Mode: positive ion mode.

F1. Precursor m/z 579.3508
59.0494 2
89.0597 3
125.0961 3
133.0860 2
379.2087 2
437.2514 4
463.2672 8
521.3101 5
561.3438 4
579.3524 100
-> Formula candidates: C30H52NaO9+, score 0.52. If right, neutral C30H52O9, [M+Na]+. Under C30H52NaO9+: peaks explained: 463.2672 C24H40NaO7+, 437.2514 C22H38NaO7+, 89.0597 C4H9O2+. tR 4.8 min.

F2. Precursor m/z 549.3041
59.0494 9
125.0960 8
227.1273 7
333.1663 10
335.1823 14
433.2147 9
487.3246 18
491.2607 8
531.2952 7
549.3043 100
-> Low-mass fragments fit 125.0960 C8H13O+, 59.0494 C3H7O+. tR 4.9 min.

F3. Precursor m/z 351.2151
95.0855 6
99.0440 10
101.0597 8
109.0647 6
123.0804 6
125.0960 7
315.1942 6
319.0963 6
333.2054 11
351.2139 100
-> Neutral losses: H2O to 333.2054, 2 H2O to 315.1942. Formula candidates: C20H31O5+, score 0.88. Under C20H31O5+: assigned ions: 333.2054 C20H29O4+, 125.0960 C8H13O+, 101.0597 C5H9O2+, 99.0440 C5H7O2+. tR 4.7 min.

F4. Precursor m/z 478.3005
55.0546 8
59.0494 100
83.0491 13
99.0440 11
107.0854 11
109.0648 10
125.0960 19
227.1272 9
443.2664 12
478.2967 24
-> Likely formula C23H40O9 ([M+NH4]+, ion C23H44NO9+). tR 4.8 min.

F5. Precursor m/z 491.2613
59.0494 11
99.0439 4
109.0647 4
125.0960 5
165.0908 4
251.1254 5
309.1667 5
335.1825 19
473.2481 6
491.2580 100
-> Low-mass fragments fit 125.0960 C8H13O+, 109.0647 C7H9O+, 99.0439 C5H7O2+, 59.0494 C3H7O+. tR 4.7 min.

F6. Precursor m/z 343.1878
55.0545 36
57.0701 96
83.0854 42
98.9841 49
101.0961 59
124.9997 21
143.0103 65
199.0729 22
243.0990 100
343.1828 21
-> Assigned ions: 243.0990 C8H20O6P+, 143.0103 C2H8O5P+, 57.0701 C4H9+. Tentatively bis(2-butoxyethyl) 2-hydroxyethyl phosphate, CCCCOCCOP(=O)(OCCO)OCCOCCCC or a related isomer (C14H31O7P, [M+H]+). Class: Organic phosphoric acids and derivatives. tR 4.9 min.
Chance of each structure for C14H31O7P [M+H]+: bis(2-butoxyethyl) 2-hydroxyethyl phosphate, CCCCOCCOP(=O)(OCCO)OCCOCCCC: 23% | CCCCOCCOCCOP(=O)(O)OCCOCCCC (in silico): 5% | other: 72%

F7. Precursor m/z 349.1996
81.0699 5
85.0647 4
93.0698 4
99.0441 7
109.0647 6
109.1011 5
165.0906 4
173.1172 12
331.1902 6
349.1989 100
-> Neutral losses: H2O to 331.1902. Ion formula probably C20H29O5+. This scan alone may not settle the call. tR 4.7 min.

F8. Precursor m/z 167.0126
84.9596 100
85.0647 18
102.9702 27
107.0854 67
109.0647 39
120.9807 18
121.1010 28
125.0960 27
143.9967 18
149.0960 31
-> Likely inorganic or metal-containing ion. This scan alone may not settle the call. tR 4.9 min.

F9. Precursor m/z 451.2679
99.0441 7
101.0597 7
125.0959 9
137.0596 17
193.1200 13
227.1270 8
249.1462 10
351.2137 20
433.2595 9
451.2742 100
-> Low-mass fragments fit 137.0596 C8H9O2+, 125.0959 C8H13O+, 101.0597 C5H9O2+, 99.0441 C5H7O2+. Formula candidates: C23H40NaO7+, score 0.30. tR 5.0 min.

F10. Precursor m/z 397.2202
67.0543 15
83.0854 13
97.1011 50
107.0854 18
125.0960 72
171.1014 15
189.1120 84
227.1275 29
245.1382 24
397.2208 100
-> Low-mass fragments fit 171.1014 C9H15O3+, 125.0960 C8H13O+, 107.0854 C8H11+, 97.1011 C7H13+, 83.0854 C6H11+, 67.0543 C5H7+. Formula candidates: C19H34NaO7+, score 0.10. tR 4.8 min.

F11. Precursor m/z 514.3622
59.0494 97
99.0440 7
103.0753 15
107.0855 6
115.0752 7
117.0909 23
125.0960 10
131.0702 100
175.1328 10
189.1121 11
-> Low-mass fragments fit 131.0702 C6H11O3+, 125.0960 C8H13O+, 117.0909 C6H13O2+, 115.0752 C6H11O2+, 107.0855 C8H11+, 103.0753 C5H11O2+, 99.0440 C5H7O2+, 59.0494 C3H7O+. tR 4.9 min.

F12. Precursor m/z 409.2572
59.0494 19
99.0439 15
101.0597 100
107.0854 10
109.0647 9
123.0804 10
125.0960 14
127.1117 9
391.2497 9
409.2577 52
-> Low-mass fragments fit 127.1117 C8H15O+, 125.0960 C8H13O+, 123.0804 C8H11O+, 109.0647 C7H9O+, 107.0854 C8H11+, 101.0597 C5H9O2+, 99.0439 C5H7O2+, 59.0494 C3H7O+. Formula candidates: C23H37O6+, score 0.82. tR 4.9 min.

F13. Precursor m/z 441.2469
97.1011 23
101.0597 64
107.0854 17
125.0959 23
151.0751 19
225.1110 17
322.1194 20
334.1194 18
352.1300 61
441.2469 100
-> Low-mass fragments fit 125.0959 C8H13O+, 107.0854 C8H11+, 101.0597 C5H9O2+, 97.1011 C7H13+. tR 4.9 min.

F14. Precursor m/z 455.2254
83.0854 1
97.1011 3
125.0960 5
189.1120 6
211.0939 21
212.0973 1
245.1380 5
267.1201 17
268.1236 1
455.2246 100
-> Peaks explained: 267.1201 C12H20NaO5+, 211.0939 C9H16NaO4+. Ion formula probably C21H36NaO9+. tR 4.7 min.

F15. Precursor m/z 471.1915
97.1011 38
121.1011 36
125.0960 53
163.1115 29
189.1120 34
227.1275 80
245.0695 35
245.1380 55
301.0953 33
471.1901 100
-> Low-mass fragments fit 163.1115 C11H15O+, 125.0960 C8H13O+, 121.1011 C9H13+, 97.1011 C7H13+. tR 4.8 min.

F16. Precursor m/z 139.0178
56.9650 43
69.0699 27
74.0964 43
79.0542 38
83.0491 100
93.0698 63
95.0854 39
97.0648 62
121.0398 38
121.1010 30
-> Not annotated. tR 4.8 min.

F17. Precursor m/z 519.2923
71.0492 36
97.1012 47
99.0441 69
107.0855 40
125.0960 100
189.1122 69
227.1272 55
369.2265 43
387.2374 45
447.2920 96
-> Low-mass fragments fit 125.0960 C8H13O+, 107.0855 C8H11+, 99.0441 C5H7O2+, 97.1012 C7H13+, 71.0492 C4H7O+. Formula candidates: C27H44NaO8+, score 0.31. tR 5.0 min.

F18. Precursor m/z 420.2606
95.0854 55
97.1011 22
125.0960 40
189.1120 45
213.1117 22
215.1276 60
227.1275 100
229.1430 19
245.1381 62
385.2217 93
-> Fragment formulas: 385.2217 C20H33O7+, 227.1275 C12H19O4+. Ion formula probably C20H38NO8+. tR 4.8 min.

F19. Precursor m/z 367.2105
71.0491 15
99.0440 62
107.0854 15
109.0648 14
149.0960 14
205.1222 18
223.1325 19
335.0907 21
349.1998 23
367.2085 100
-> Neutral losses: H2O to 349.1998. Main product ions: 223.1325 C13H19O3+, 149.0960 C10H13O+, 109.0648 C7H9O+, 107.0854 C8H11+, 99.0440 C5H7O2+, 71.0491 C4H7O+. Ion formula probably C18H32NaO6+. tR 4.8 min.

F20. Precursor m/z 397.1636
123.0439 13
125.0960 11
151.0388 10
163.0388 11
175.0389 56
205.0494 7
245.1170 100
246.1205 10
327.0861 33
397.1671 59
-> Formula candidates: C23H25O6+, score 0.65. Under C23H25O6+: assigned ions: 327.0861 C18H15O6+, 245.1170 C15H17O3+, 175.0389 C10H7O3+, 123.0439 C7H7O2+. tR 4.7 min.

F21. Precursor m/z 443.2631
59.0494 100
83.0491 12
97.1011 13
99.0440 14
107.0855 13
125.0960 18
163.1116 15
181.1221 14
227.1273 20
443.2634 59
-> Ion formula C23H39O8+; adduct and structure open. This scan alone may not settle the call. tR 4.8 min.

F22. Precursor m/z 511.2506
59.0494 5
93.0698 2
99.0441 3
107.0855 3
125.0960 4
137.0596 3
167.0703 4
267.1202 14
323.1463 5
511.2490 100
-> Ion formula probably C24H40NaO10+. tR 4.9 min.

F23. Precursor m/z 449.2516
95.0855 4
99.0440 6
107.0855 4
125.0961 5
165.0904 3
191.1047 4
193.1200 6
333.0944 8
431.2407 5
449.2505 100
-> Neutral losses: H2O to 431.2407. Ion formula probably C23H38NaO7+. This scan alone may not settle the call. tR 5.0 min.

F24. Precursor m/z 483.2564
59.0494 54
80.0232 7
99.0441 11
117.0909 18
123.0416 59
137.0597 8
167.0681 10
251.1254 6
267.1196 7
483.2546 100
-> Ion formula probably C23H40NaO9+. Another ion of the same compound would help confirm this. tR 4.8 min.

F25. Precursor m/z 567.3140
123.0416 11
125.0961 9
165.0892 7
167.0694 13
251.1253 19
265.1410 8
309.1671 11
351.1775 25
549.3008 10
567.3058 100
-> Low-mass fragments fit 125.0961 C8H13O+. tR 4.8 min.

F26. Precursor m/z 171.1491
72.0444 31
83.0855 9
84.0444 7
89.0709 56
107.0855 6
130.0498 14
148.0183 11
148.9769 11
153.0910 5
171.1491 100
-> Likely formula C9H18N2O ([M+H]+, ion C9H19N2O+). tR 4.9 min.
Chance of each structure for C9H18N2O [M+H]+: 3-Cyclohexyl-1,1-dimethylurea, CN(C)C(=O)NC1CCCCC1: 14% | other: 86%

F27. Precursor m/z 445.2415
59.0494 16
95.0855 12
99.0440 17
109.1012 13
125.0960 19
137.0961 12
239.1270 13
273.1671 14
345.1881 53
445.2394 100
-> Low-mass fragments fit 137.0961 C9H13O+, 125.0960 C8H13O+, 109.1012 C8H13+, 99.0440 C5H7O2+, 95.0855 C7H11+, 59.0494 C3H7O+. tR 4.9 min.

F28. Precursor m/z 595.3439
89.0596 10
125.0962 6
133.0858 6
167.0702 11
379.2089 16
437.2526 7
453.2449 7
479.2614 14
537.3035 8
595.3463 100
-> Likely formula C30H52O10 ([M+Na]+, ion C30H52NaO10+). This scan alone may not settle the call. tR 4.8 min.

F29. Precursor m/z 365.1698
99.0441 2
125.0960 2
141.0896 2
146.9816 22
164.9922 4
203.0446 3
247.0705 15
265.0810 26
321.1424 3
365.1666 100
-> Low-mass fragments fit 125.0960 C8H13O+, 99.0441 C5H7O2+. Formula candidates: C14H31NaO7P+, score 0.34. tR 5.0 min.

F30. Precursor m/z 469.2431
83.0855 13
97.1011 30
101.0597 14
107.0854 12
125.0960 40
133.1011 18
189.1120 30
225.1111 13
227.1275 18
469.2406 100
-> Ion formula probably C24H37O9+. tR 5.0 min.

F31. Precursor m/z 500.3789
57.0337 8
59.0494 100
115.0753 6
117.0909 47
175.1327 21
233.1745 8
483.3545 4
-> Assigned ions: 175.1327 C9H19O3+, 117.0909 C6H13O2+, 59.0494 C3H7O+. Likely PPG (8), CC(O)COC(C)COC(C)COC(C)COC(C)COC(C)COC(C)COC(C)CO (C24H50O9, [M+NH4]+). Class: Organooxygen compounds. tR 4.8 min.
Chance of each structure for C24H50O9 [M+NH4]+: PPG (8), CC(O)COC(C)COC(C)COC(C)COC(C)COC(C)COC(C)COC(C)CO: 72% | CC(O)COC(C)COC(C)COC(C)COCC(C)OCC(C)OCC(C)OCC(C)O: 6% | other: 22%

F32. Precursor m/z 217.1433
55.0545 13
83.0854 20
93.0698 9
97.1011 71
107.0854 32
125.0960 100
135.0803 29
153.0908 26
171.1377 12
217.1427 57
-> Neutral losses: CH2O2 to 171.1377. Peaks explained: 125.0960 C8H13O+, 97.1011 C7H13+. Tentatively azelaic acid monoethyl ester, CCOC(=O)CCCCCCCC(=O)O (C11H20O4, [M+H]+). tR 4.8 min.
Chance of each structure for C11H20O4 [M+H]+: azelaic acid monoethyl ester, CCOC(=O)CCCCCCCC(=O)O: 55% | Undecanedioic acid, O=C(O)CCCCCCCCCC(=O)O: 3% | other: 42%

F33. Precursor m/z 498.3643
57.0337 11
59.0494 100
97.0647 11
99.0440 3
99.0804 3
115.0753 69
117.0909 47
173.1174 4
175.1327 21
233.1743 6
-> Likely formula C24H48O9 ([M+NH4]+, ion C24H52NO9+). tR 5.0 min.

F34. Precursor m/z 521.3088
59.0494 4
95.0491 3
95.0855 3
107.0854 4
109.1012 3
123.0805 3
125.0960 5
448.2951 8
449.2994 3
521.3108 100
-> Ion formula probably C24H50KO9+. Class: Organooxygen compounds. Another ion of the same compound would help confirm this. tR 4.9 min.

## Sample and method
Source given for the study: built environment
Acquired on: Q Exactive
Setting: research building
Surface location: couch_Rarmrest
Extract: 50% ethanol
Method: C18 positive ESI Q Exactive Plus
Material: leather surface swab
Project: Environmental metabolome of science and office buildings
Keywords: built environment
